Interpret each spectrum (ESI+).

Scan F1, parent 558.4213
**above 15% of base peak** 117.0913 [C6H13O2+] / 175.1330 [C9H19O3+]
**below 15%** 81.0704 / 97.0653 [C6H9O+] / 99.0809 [C6H11O+] / 115.0757 [C6H11O2+] / 233.1747 [C12H25O4+] / 279.0937 / 291.2171 / 541.3948 [C27H57O10+ (loss of NH3)]
Assignment: [M+NH4]+ of C27H56O10; best candidate, uncertain: PPG (9), CC(O)COC(C)COC(C)COC(C)COC(C)COC(C)COC(C)COC(C)COC(C)CO. Class: Organooxygen compounds. tR 8.4 min.
Possible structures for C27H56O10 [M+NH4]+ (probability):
  PPG (9), CC(O)COC(C)COC(C)COC(C)COC(C)COC(C)COC(C)COC(C)COC(C)CO 65%
  none of these 35%

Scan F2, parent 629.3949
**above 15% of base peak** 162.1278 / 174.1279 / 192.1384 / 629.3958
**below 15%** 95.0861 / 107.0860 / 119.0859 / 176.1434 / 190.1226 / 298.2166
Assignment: Candidate ion formulas, none certain: C39H53N2O5+ 0.46. Small ions: 174.1279 C12H16N+, 162.1278 C11H16N+, 119.0859 C9H11+, 107.0860 C8H11+, 95.0861 C7H11+. tR 8.4 min.

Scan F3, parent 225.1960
**above 15% of base peak** 95.0860 [C7H11+] / 100.1125 [C6H14N+] / 147.1169 / 207.1380 / 225.1963 [C13H25N2O+ precursor]
**below 15%** 81.0705 [C6H9+] / 99.0445 / 109.1015 [C8H13+] / 161.1325 [C12H17+ (loss of CH8N2O)] / 165.1275 [C11H17O+ (loss of C2H8N2)]
Assignment: [M+H]+ of C13H24N2O; best candidate, uncertain: Dicyclohexylurea, O=C(NC1CCCCC1)NC1CCCCC1. tR 8.4 min.
Possible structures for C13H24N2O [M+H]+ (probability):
  Dicyclohexylurea, O=C(NC1CCCCC1)NC1CCCCC1 67%
  none of these 33%

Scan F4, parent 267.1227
**above 15% of base peak** 95.0860 [C7H11+] / 119.0494 [C8H7O+] / 249.1486 / 249.1851
**below 15%** 81.0705 [C6H9+] / 83.0497 [C5H7O+] / 93.0704 [C7H9+] / 107.0859 [C8H11+] / 109.1015 [C8H13+] / 121.1014
Assignment: C14H19O5+; most likely C14H18O5 as [M+H]+. No structure assigned. tR 8.5 min.

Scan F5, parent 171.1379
**above 15% of base peak** 83.0497 [C5H7O+ (loss of C5H12O)] / 83.0861 [C6H11+ (loss of C4H8O2)] / 93.0704 [C7H9+ (loss of C3H10O2)] / 97.0653 [C6H9O+ (loss of C4H10O)] / 107.0859 [C8H11+ (loss of C2H8O2)] / 111.0444 / 111.0808 [C7H11O+ (loss of C3H8O)] / 125.0963 [C8H13O+ (loss of C2H6O)] / 153.0911 / 171.1378 [C10H19O2+ precursor]
Assignment: C10H19O2+; most likely C10H18O2 as [M+H]+. No structure assigned. tR 8.6 min.

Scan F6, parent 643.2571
**above 15% of base peak** 195.0630 [C8H12NaO4+] / 281.0997 [C12H18NaO6+] / 367.1365 [C16H24NaO8+] / 643.2567 [C28H44NaO15+ precursor]
**below 15%** 213.0736 [C8H14NaO5+] / 299.1100 [C12H20NaO7+] / 385.1470 [C16H26NaO9+] / 453.1725 / 471.1836 [C20H32NaO11+] / 539.2095 [C24H36NaO12+]
Assignment: [M+Na]+ of C28H44O15, probably CC(O)CC(=O)OC(C)CC(=O)OC(C)CC(=O)OC(C)CC(=O)OC(C)CC(=O)OC(C)CC(=O)OC(C)CC(=O)O. Class: Carboxylic acids and derivatives. tR 8.7 min.
Possible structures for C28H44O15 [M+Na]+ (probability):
  CC(O)CC(=O)OC(C)CC(=O)OC(C)CC(=O)OC(C)CC(=O)OC(C)CC(=O)OC(C)CC(=O)OC(C)CC(=O)O 78%
  none of these 22%

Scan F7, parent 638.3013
**above 15% of base peak** 87.0446 [C4H7O2+] / 155.0703 [C8H11O3+] / 173.0810 [C8H13O4+] / 259.1176 [C12H19O6+] / 345.1545 [C16H25O8+]
**below 15%** 107.0859 [C8H11+] / 191.0915 [C8H15O5+] / 241.1069 [C12H17O5+] / 277.1284 [C12H21O7+] / 363.1656 [C16H27O9+]
Assignment: [M+NH4]+ of C28H44O15, probably CC(O)CC(=O)OC(C)CC(=O)OC(C)CC(=O)OC(C)CC(=O)OC(C)CC(=O)OC(C)CC(=O)OC(C)CC(=O)O. Class: Carboxylic acids and derivatives. tR 8.8 min.
Possible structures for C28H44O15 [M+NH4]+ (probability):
  CC(O)CC(=O)OC(C)CC(=O)OC(C)CC(=O)OC(C)CC(=O)OC(C)CC(=O)OC(C)CC(=O)OC(C)CC(=O)O 74%
  none of these 26%

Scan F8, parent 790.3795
**above 15% of base peak** 105.0703 [C8H9+] / 121.0650 [C8H9O+] / 387.1802 [C22H27O6+]
**below 15%** 83.0498 / 93.0704 [C7H9+] / 111.0444 / 119.0493 / 129.0548 [C6H9O3+] / 147.0652 [C6H11O4+] / 267.1227 [C14H19O5+]
Assignment: C44H56NO12+; most likely C22H26O6 as [2M+NH4]+. No structure assigned. This ion alone may not settle the call. tR 8.9 min.

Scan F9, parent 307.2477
**above 15% of base peak** 81.0705 [C6H9+] / 95.0860 [C7H11+] / 97.0653 [C6H9O+] / 107.0859 [C8H11+] / 109.0651 [C7H9O+] / 109.1015 [C8H13+] / 115.1120 [C7H15O+] / 117.0913 [C6H13O2+] / 121.1014 / 173.1537 [C10H21O2+]
Assignment: C16H35O5+; most likely C16H34O5 as [M+H]+. No structure assigned. tR 9.0 min.
Possible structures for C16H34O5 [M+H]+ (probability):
  CCCCOCC(C)OCC(C)OCC(C)OCC(C)O 23%
  2-[2-[2-(2-butoxypropoxy)propoxy]propoxy]propan-1-ol, CCCCOC(C)COC(C)COC(C)COC(C)CO 7%
  none of these 70%

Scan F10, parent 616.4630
**above 15% of base peak** 115.0757 [C6H11O2+] / 117.0913 [C6H13O2+] / 175.1330 [C9H19O3+] / 233.1746 [C12H25O4+]
**below 15%** 81.0705 [C6H9+] / 95.0861 [C7H11+] / 97.0654 [C6H9O+] / 99.0811 [C6H11O+] / 107.0859 [C8H11+] / 109.1016
Assignment: [M+NH4]+ of C30H62O11; best candidate, uncertain: PPG (10), CC(O)COC(C)COC(C)COC(C)COC(C)COC(C)COC(C)COC(C)COC(C)COC(C)CO. tR 9.1 min.
Possible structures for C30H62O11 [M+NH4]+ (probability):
  PPG (10), CC(O)COC(C)COC(C)COC(C)COC(C)COC(C)COC(C)COC(C)COC(C)COC(C)CO 67%
  CC(O)COC(C)COC(C)COC(C)COC(C)COCC(C)OCC(C)OCC(C)OCC(C)OCC(C)O 7%
  none of these 26%

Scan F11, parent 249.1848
**above 15% of base peak** 81.0705 [C6H9+] / 95.0860 [C7H11+] / 107.0859 [C8H11+] / 119.0858 [C9H11+] / 133.1012 / 189.1275 [C13H17O+ (loss of C3H8O)] / 217.1222 / 231.1390 / 231.1755 [C16H23O+ (loss of H2O)] / 249.1860 [C16H25O2+ precursor]
Assignment: The ion is C16H25O2+. tR 9.1 min.

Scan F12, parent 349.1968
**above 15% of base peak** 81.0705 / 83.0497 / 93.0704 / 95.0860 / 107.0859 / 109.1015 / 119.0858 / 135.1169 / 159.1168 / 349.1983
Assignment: Small ions: 159.1168 C12H15+, 119.0858 C9H11+, 109.1015 C8H13+, 107.0859 C8H11+, 95.0860 C7H11+, 93.0704 C7H9+, 83.0497 C5H7O+, 81.0705 C6H9+. tR 9.2 min.

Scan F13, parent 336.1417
**above 15% of base peak** 105.0315 [C5H6NaO+] / 149.0939 / 190.0965 / 222.0864 / 233.1149 [C12H18NaO3+]
**below 15%** 81.0705 [C6H9+] / 95.0860 [C7H11+] / 203.1045 [C11H16NaO2+] / 260.1384 / 265.1803
Assignment: C15H23NNaO6+; most likely C15H23NO6 as [M+Na]+. No structure assigned. tR 9.2 min.

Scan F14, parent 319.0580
**above 15% of base peak** 100.0761 [C5H10NO+] / 187.0097 / 319.0579 [C10H20N2NaO2S3+ precursor]
**below 15%** 95.0496 [C6H7O+] / 95.0860 [C7H11+] / 113.0600 [C6H9O2+] / 188.0174 [C5H11NNaOS2+] / 221.1536 / 239.1641 / 255.1138 [C10H20N2NaO2S+ (loss of S2)]
Assignment: Best ion formula, uncertain: C10H20N2NaO2S3+. tR 9.3 min.
Possible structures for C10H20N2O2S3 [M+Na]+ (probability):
  CCN(CC)C(=O)SSSC(=O)N(CC)CC (in silico) 7%
  CCN(CC)C(=S)OSOC(=S)N(CC)CC (in silico) 3%
  none of these 90%

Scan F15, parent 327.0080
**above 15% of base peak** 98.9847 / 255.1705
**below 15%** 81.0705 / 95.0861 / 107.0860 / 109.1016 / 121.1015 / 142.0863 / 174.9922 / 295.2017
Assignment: C9H19Cl3O4P+; most likely C9H18Cl3O4P as [M+H]+. No structure assigned. tR 9.3 min.

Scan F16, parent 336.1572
**above 15% of base peak** 124.1123 [C8H14N+] / 136.0525 [C5H11ClNO+] / 336.1565 [C15H27ClNO5+ precursor]
**below 15%** 81.0705 [C6H9+] / 95.0861 / 123.1171 [C9H15+] / 162.0680 / 242.1387 [C12H20NO4+ (loss of C3H7ClO)] / 273.1849 / 319.1903
Assignment: Best ion formula, uncertain: C15H27ClNO5+. tR 9.4 min.
Possible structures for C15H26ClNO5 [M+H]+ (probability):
  CC1(C)CC(OC(=O)CCC(=O)O)CC(C)(C)N1OCCCl (in silico) 15%
  none of these 85%

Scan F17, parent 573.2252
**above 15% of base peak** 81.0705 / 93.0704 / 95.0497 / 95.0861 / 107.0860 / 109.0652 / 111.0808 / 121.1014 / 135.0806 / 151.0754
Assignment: Small ions: 111.0808 C7H11O+, 109.0652 C7H9O+, 107.0860 C8H11+, 95.0861 C7H11+, 95.0497 C6H7O+, 93.0704 C7H9+, 81.0705 C6H9+. tR 9.5 min.

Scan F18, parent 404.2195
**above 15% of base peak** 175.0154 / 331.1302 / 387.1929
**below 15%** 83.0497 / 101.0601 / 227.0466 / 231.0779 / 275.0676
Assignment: Likely metal adduct ion. tR 9.5 min.

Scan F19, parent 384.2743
**above 15% of base peak** 109.1015 [C8H13+] / 111.0808 [C7H11O+] / 123.0806 / 127.0755 [C7H11O2+] / 207.1380 [C13H19O2+] / 219.1379 / 277.1794 / 291.1953 [C18H27O3+ (loss of C3H11NO2)] / 331.2265 [C21H31O3+ (loss of 2 H2O + NH3)] / 349.2374 [C21H33O4+ (loss of H2O + NH3)]
Assignment: C21H38NO5+; most likely C21H34O5 as [M+NH4]+. No structure assigned. tR 9.5 min.

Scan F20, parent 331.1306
**above 15% of base peak** 81.0705 [C6H9+] / 83.0498 [C5H7O+] / 95.0860 [C7H11+] / 107.0859 [C8H11+] / 109.1016 [C8H13+] / 121.1014 / 123.0807 / 133.1013 / 175.0155 [C8H8KO2+] / 331.1310 [C17H24KO4+ precursor]
Assignment: Best ion formula, uncertain: C17H24KO4+. This ion alone may not settle the call. tR 9.5 min.

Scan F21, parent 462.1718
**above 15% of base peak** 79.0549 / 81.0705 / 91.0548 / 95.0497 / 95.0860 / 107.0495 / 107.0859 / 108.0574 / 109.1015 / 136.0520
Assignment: Small ions: 109.1015 C8H13+, 107.0859 C8H11+, 107.0495 C7H7O+, 95.0860 C7H11+, 95.0497 C6H7O+, 91.0548 C7H7+. tR 9.6 min.

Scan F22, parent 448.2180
**above 15% of base peak** 81.0705 [C6H9+] / 87.0446 [C4H7O2+] / 95.0860 [C7H11+] / 109.1015 [C8H13+] / 155.0703 [C8H11O3+]
**below 15%** 93.0704 [C7H9+] / 99.0445 [C5H7O2+] / 107.0859 [C8H11+] / 241.1066 [C12H17O5+] / 259.1175 [C12H19O6+]
Assignment: [M+NH4]+ of C20H30O10; a weak lead is CC1CC(=O)OC(C)CC(=O)OC(C)CC(=O)OC(C)CC(=O)OC(C)CC(=O)O1 or something close to it. This scan alone may not settle the call. tR 9.6 min.
Possible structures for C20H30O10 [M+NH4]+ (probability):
  CC1CC(=O)OC(C)CC(=O)OC(C)CC(=O)OC(C)CC(=O)OC(C)CC(=O)O1 37%
  none of these 63%

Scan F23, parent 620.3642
**above 15% of base peak** 97.1016 [C7H13+] / 125.0963 [C8H13O+] / 153.0910 [C9H13O2+] / 171.1017 [C9H15O3+] / 189.1122 [C9H17O4+] / 227.1278 [C12H19O4+] / 397.2221 [C21H33O7+] / 415.2327 [C21H35O8+] / 567.3170 [C30H47O10+ (loss of 2 H2O + NH3)] / 585.3277 [C30H49O11+ (loss of H2O + NH3)]
Assignment: Best ion formula, uncertain: C30H54NO12+. tR 9.6 min.

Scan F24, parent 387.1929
**above 15% of base peak** 83.0497 [C5H7O+] / 105.0703 [C8H9+] / 175.0155 [C8H8KO2+] / 275.0677 [C13H16KO4+] / 331.1305 [C17H24KO4+ (loss of C4H8)]
**below 15%** 81.0705 [C6H9+] / 95.0860 [C7H11+] / 107.0859 [C8H11+] / 109.1015 [C8H13+] / 387.1906 [C21H32KO4+ precursor]
Assignment: Best ion formula, uncertain: C21H32KO4+. This ion alone may not settle the call. tR 9.6 min.

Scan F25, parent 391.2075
**above 15% of base peak** 81.0705 [C6H9+] / 93.0704 [C7H9+] / 95.0860 [C7H11+] / 99.0445 [C5H7O2+] / 107.0859 [C8H11+] / 108.0938 / 109.0652 [C7H9O+] / 109.1015 [C8H13+] / 149.0234 [C8H5O3+] / 151.1118 [C10H15O+]
Assignment: Best ion formula, uncertain: C17H31N2O8+. The call may need more than this one scan. tR 9.6 min.

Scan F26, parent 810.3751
**above 15% of base peak** 155.0703 [C8H11O3+] / 259.1176 [C12H19O6+] / 345.1544 [C16H25O8+]
**below 15%** 87.0446 [C4H7O2+] / 173.0810 [C8H13O4+] / 191.0913 / 241.1070 [C12H17O5+] / 327.1442 [C16H23O7+] / 431.1909 [C20H31O10+] / 517.2270
Assignment: [M+NH4]+ of C36H56O19, probably CC(O)CC(=O)OC(C)CC(=O)OC(C)CC(=O)OC(C)CC(=O)OC(C)CC(=O)OC(C)CC(=O)OC(C)CC(=O)OC(C)CC(=O)OC(C)CC(=O)O. Class: Carboxylic acids and derivatives. tR 9.7 min.
Possible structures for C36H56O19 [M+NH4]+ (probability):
  CC(O)CC(=O)OC(C)CC(=O)OC(C)CC(=O)OC(C)CC(=O)OC(C)CC(=O)OC(C)CC(=O)OC(C)CC(=O)OC(C)CC(=O)OC(C)CC(=O)O 75%
  none of these 25%

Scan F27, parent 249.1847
**above 15% of base peak** 81.0705 [C6H9+] / 95.0860 [C7H11+] / 107.0860 [C8H11+] / 109.1016 [C8H13+] / 119.0858 [C9H11+] / 121.1014 / 133.1013 / 231.1383 / 231.1741 [C16H23O+ (loss of H2O)] / 249.1853 [C16H25O2+ precursor]
Assignment: The ion is C16H25O2+. tR 9.7 min.

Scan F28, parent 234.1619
**above 15% of base peak** 81.0705 [C6H9+] / 83.0861 [C6H11+] / 97.1017 [C7H13+] / 163.1481 / 181.1587 / 198.1853 [C12H24NO+ (loss of HCl)] / 234.1620 [C12H25ClNO+ precursor]
**below 15%** 100.0762 [C5H10NO+] / 107.0860 [C8H11+] / 121.1014
Assignment: Best ion formula, uncertain: C12H25ClNO+. tR 9.8 min.

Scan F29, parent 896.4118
**above 15% of base peak** 155.0703 [C8H11O3+] / 259.1175 [C12H19O6+] / 345.1549 [C16H25O8+]
**below 15%** 81.0705 [C6H9+] / 87.0446 [C4H7O2+] / 107.0859 [C8H11+] / 109.0652 [C7H9O+] / 173.0814 [C8H13O4+] / 241.1063 / 431.1913 [C20H31O10+]
Assignment: [M+NH4]+ of C40H62O21; best candidate, uncertain: CC(O)CC(=O)OC(C)CC(=O)OC(C)CC(=O)OC(C)CC(=O)OC(C)CC(=O)OC(C)CC(=O)OC(C)CC(=O)OC(C)CC(=O)OC(C)CC(=O)OC(C)CC(=O)O. tR 9.9 min.
Possible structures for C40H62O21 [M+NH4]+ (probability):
  CC(O)CC(=O)OC(C)CC(=O)OC(C)CC(=O)OC(C)CC(=O)OC(C)CC(=O)OC(C)CC(=O)OC(C)CC(=O)OC(C)CC(=O)OC(C)CC(=O)OC(C)CC(=O)O 55%
  none of these 45%

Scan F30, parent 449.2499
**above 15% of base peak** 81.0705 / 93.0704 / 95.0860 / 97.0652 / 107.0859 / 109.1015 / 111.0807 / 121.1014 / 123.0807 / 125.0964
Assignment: Small ions: 125.0964 C8H13O+, 111.0807 C7H11O+, 109.1015 C8H13+, 107.0859 C8H11+, 97.0652 C6H9O+, 95.0860 C7H11+, 93.0704 C7H9+, 81.0705 C6H9+. tR 9.9 min.

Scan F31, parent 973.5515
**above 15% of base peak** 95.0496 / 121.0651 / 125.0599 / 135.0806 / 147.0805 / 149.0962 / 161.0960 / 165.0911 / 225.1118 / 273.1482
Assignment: Small ions: 161.0960 C11H13O+, 125.0599 C7H9O2+, 121.0651 C8H9O+, 95.0496 C6H7O+. tR 10.0 min.

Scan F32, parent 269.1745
**above 15% of base peak** 81.0705 [C6H9+] / 93.0704 [C7H9+] / 95.0860 [C7H11+] / 107.0859 [C8H11+] / 109.1015 [C8H13+] / 121.1014 / 135.1168 / 149.0962 / 195.1016 [C11H15O3+ (loss of C4H10O)] / 251.2005
Assignment: C15H25O4+; most likely C15H24O4 as [M+H]+. No structure assigned. tR 10.0 min.

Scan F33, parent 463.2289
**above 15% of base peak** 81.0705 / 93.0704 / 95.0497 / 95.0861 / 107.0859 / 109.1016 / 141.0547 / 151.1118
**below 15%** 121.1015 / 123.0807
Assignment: Small ions: 151.1118 C10H15O+, 141.0547 C7H9O3+, 109.1016 C8H13+, 107.0859 C8H11+, 95.0861 C7H11+, 95.0497 C6H7O+, 93.0704 C7H9+. tR 10.1 min.

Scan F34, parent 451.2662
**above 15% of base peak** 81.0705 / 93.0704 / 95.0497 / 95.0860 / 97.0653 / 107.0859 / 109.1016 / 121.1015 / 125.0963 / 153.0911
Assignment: Candidate ion formulas, none certain: C23H40NaO7+ 0.20. Small ions: 125.0963 C8H13O+, 109.1016 C8H13+, 107.0859 C8H11+, 97.0653 C6H9O+, 95.0860 C7H11+, 95.0497 C6H7O+, 93.0704 C7H9+. tR 10.1 min.

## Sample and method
Source given for the study: Lingulodinium
MS platform: Q Exactive
Setting: coastal pier, red tide bloom
Method: positive mode
Material: sea spray aerosol (PPL extracted)
Title: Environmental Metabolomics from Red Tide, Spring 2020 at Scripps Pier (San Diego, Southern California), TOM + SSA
